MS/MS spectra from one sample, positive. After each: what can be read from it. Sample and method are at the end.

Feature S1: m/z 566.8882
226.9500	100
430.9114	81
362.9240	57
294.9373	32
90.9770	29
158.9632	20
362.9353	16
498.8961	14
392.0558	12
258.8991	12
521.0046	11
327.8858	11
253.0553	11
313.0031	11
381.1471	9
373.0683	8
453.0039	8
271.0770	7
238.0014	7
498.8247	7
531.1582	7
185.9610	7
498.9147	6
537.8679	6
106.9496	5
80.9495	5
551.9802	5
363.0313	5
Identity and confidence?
Likely inorganic or metal-containing ion.

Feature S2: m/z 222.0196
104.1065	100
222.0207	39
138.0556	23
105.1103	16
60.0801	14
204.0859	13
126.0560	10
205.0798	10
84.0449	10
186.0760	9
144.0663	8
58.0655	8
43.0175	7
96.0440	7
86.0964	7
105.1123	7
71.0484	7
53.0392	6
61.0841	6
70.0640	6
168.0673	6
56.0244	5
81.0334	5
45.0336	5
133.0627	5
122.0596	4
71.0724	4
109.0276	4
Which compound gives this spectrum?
By mass alone: 96.0440 C5H6NO+, 58.0655 C3H8N+, 43.0175 C2H3O+. No confident formula. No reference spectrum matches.

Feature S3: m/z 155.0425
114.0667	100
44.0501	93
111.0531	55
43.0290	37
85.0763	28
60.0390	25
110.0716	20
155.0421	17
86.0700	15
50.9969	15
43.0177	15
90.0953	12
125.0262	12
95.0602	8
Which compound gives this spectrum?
Tentative composition C4H8N2NaO3+. The call may need more than this one scan.

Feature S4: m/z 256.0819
124.0392	100	C6H6NO2+
57.0340	12	C3H5O+
84.0805	9	C5H10N+
41.0391	6	C3H5+
115.0396	5	C5H7O3+
103.0389	4	C4H7O3+
80.0494	4
78.0347	4
55.0172	4
123.0553	3
203.0900	3
Best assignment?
[M]+ of C11H14NO6, probably ribosylnicotinic acid, O=C([O-])c1ccc[n+](C2OC(CO)C(O)C2O)c1. Likely class: Organooxygen compounds.
Candidates, with the chance of each: ribosylnicotinic acid, O=C([O-])c1ccc[n+](C2OC(CO)C(O)C2O)c1 as [M]+, p=0.75 | O=C([O-])c1ccc[n+](C2OCC(O)C(O)C2O)c1 as [M+H]+, p=0.04 | not listed, p=0.21

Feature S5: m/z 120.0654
56.0496	100	C3H6N+
102.0916	68
58.0651	59	C3H8N+
74.0603	39	C3H8NO+
102.0554	26	C4H8NO2+
59.0729	25
42.0339	25	C2H4N+
85.0552	22
55.0537	20
57.0608	14
103.0638	13
72.0795	11
74.0974	9
41.0391	8	C3H5+
60.0824	7
43.0176	7	C2H3O+
62.9295	6
60.0743	5
85.0595	5
Identity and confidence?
[M+H]+ of C4H9NO3, probably threonine, CC(O)C(N)C(=O)O. Likely class: Carboxylic acids and derivatives.
Candidates for C4H9NO3 [M+H]+, with the chance of each: threonine, CC(O)C(N)C(=O)O, p=0.75 | not listed, p=0.25

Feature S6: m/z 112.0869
70.0649	100	C4H8N+
95.0598	28	C5H7N2+
95.0244	19
43.0291	16
40.0181	15	C2H2N+
68.0495	14	C4H6N+
69.0445	13	C3H5N2+
68.0137	11
67.0285	11	C3H3N2+
42.0348	9	C2H4N+
112.0866	8	C5H10N3+ (precursor)
94.0399	6
41.0381	4	C3H5+
71.0351	4
52.0183	3
43.0544	3
What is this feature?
Ion C5H10N3+, likely [M+H]+ of C5H9N3; structure open.
Candidates for C5H9N3 [M+H]+, with the chance of each: 2,5-dihydropyrrole-1-carboximidamide, N=C(N)N1CC=CC1, p=0.08 | 6-methyl-4,5-dihydropyrimidin-2-amine, CC1=NC(N)=NCC1, p=0.07 | not listed, p=0.85

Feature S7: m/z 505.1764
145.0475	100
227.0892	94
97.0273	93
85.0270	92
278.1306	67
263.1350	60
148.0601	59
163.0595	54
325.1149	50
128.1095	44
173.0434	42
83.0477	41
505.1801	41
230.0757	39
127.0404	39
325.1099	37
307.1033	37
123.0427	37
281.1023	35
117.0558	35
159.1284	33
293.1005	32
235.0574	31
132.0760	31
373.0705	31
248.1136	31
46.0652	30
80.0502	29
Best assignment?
The ion is C18H33O16+. Another ion of the same compound would help confirm this.

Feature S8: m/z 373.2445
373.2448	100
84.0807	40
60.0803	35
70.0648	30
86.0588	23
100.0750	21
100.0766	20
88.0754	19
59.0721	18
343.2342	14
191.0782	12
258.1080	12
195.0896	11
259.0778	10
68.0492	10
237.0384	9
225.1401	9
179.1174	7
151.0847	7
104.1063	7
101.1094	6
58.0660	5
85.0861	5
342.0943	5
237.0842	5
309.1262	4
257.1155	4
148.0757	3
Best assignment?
Precursor loses CH2O to 343.2342. By mass alone: 88.0754 C4H10NO+, 84.0807 C5H10N+, 70.0648 C4H8N+, 68.0492 C4H6N+. Commonly read as 84.0807 (lysine or pipecolate immonium), 70.0648 (proline immonium), though other structures fit. No confident formula. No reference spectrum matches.

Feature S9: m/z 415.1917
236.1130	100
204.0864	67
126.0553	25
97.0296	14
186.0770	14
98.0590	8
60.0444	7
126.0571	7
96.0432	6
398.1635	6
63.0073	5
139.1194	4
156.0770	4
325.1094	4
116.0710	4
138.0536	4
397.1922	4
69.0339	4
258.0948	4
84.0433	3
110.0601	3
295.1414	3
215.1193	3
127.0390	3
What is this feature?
By mass alone: 126.0553 C6H8NO2+, 60.0444 C2H6NO+. No confident formula. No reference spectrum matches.

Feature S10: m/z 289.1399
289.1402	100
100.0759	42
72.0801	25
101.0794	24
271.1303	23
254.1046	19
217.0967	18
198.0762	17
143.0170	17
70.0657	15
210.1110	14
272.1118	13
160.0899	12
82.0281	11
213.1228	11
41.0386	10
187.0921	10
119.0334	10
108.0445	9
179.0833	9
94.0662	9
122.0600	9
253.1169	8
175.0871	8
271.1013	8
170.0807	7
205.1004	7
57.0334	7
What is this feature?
Precursor loses H2O to 271.1303, C3H9NO2 to 198.0762. By mass alone: 170.0807 C8H12NO3+, 122.0600 C7H8NO+, 108.0445 C6H6NO+, 100.0759 C5H10NO+, 57.0334 C3H5O+, 41.0386 C3H5+. No confident formula. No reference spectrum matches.

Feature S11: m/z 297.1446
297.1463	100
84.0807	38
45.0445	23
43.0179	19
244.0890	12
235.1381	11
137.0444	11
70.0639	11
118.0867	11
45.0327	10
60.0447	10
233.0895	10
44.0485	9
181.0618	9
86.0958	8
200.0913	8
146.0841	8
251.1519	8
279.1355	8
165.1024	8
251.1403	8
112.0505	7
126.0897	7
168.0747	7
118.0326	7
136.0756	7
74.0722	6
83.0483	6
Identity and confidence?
Precursor loses CH2O2 to 251.1403, C5H8O4 to 165.1024. Ranked ion formulas (unconfirmed): C14H21N2O5+ (54% of fragment height). If right, neutral C14H20N2O5, [M+H]+. If C14H21N2O5+: assigned ions: 200.0913 C9H14NO4+, 165.1024 C9H13N2O+, 137.0444 C4H9O5+, 136.0756 C8H10NO+, 118.0867 C5H12NO2+, 86.0958 C5H12N+, 84.0807 C5H10N+, 83.0483 C5H7O+, 60.0447 C2H6NO+, 45.0327 C2H5O+, 44.0485 C2H6N+, 43.0179 C2H3O+. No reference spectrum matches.

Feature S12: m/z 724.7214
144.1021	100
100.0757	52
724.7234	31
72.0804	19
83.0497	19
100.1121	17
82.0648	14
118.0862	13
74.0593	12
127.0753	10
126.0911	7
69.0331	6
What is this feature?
By mass alone: 144.1021 C7H14NO2+, 127.0753 C7H11O2+, 126.0911 C7H12NO+, 118.0862 C5H12NO2+, 100.1121 C6H14N+, 100.0757 C5H10NO+, 82.0648 C5H8N+, 72.0804 C4H10N+, 69.0331 C4H5O+. No confident formula. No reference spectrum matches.

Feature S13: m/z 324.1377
324.1383	100	C15H22N3O3S+ (precursor)
106.0655	46	C7H8N+
175.0857	40	C10H11N2O+
307.1104	37	C15H19N2O3S+
114.0375	18	C5H8NS+
42.0336	12	C2H4N+
306.1311	12
57.0436	10
147.0920	10	C9H11N2+
160.0428	9	C6H10NO2S+
157.0737	9
307.1180	8
134.0606	7	C8H8NO+
191.0816	7	C10H11N2O2+
53.0390	7	C4H5+
190.0343	7
133.0629	7	C7H7N3+•
134.0586	7
250.0898	7	C13H16NO2S+
128.0538	7	C6H10NS+
306.1395	7
244.0803	7
155.1071	6	C9H15O2+
128.0517	6
135.0692	6
70.0661	6	C4H8N+
289.0993	6
130.0659	6	C9H8N+
Which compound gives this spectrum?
Ion C15H22N3O3S+, likely [M+H]+ of C15H21N3O3S; structure open.
Candidates for C15H21N3O3S [M+H]+, with the chance of each: CC1(C)SC(CNC(=O)C(N)c2ccccc2)NC1C(=O)O, p=0.48 | not listed, p=0.52

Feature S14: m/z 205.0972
188.0701	100	C11H10NO2+
146.0595	54	C9H8NO+
118.0661	27	C8H8N+
144.0797	17
103.0535	14	C8H7+
187.0937	13
74.0229	11	C2H4NO2+
144.0816	10	C10H10N+
77.0382	10	C6H5+ phenyl
128.0714	9	C6H10NO2+
132.0811	9	C9H10N+
159.0920	8	C10H11N2+ tryptophan immonium
91.0535	8	C7H7+
57.0328	7	C3H5O+
57.0699	7	C4H9+
107.0870	7
173.0426	5
143.0724	5
106.0731	4
170.0596	4
117.0568	4
90.0457	3
130.0649	3
What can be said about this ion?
[M+H]+ of C11H12N2O2, probably Tryptophan, NC(Cc1c[nH]c2ccccc12)C(=O)O. Likely class: Indoles and derivatives.
Candidates for C11H12N2O2 [M+H]+, with the chance of each: Tryptophan, NC(Cc1c[nH]c2ccccc12)C(=O)O, p=0.88 | not listed, p=0.12

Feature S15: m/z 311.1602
311.1608	100	C15H23N2O5+ (precursor)
69.0699	16	C5H9+
96.0448	13	C5H6NO+
140.0703	12	C7H10NO2+
81.0329	9	C5H5O+
70.0659	9	C4H8N+
84.0803	6	C5H10N+
79.0529	6
293.1138	6
207.0622	5
86.0961	5	C5H12N+
56.0504	5	C3H6N+
55.0545	5	C4H7+
116.0691	4
134.0609	4	C8H8NO+
74.0605	4	C3H8NO+
267.1922	4
70.0293	4	C3H4NO+
56.0489	4	C3H6N+
108.0687	4	C6H8N2+•
125.0472	3	C6H7NO2+•
141.0650	3	C6H9N2O2+
46.9965	3
102.0539	3
223.1429	3
181.1080	3	C7H17O5+
164.0708	3	C9H10NO2+
72.0823	3
Best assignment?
Tentative composition C15H23N2O5+. The call may need more than this one scan.
